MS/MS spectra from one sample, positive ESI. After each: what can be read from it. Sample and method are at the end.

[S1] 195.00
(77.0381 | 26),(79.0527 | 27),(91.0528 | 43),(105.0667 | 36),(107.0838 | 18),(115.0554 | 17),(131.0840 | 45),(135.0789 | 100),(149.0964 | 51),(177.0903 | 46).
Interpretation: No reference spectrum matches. No confident formula. Observed at 7.2 min.

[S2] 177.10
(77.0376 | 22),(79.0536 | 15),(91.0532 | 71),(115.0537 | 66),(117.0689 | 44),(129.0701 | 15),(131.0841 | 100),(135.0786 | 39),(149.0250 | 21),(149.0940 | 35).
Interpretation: Likely inorganic or metal-containing ion. This scan alone may not settle the call. Observed at 7.2 min.

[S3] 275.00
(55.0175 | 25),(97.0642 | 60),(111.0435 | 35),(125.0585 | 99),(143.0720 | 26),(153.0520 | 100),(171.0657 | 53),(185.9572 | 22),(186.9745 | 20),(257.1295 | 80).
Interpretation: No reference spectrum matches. No confident formula. By mass alone: 55.0175 C3H3O+. Observed at 7.2 min.

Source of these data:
Sample origin: Mus musculus
Mass spectrometer: ABI Sciex 5600 TripleTOF
Preparation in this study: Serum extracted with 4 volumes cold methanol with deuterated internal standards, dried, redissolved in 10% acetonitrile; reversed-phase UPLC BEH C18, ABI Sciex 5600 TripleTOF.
Material: serum
Genotype: wild type
Treatment: none (chow diet)
Run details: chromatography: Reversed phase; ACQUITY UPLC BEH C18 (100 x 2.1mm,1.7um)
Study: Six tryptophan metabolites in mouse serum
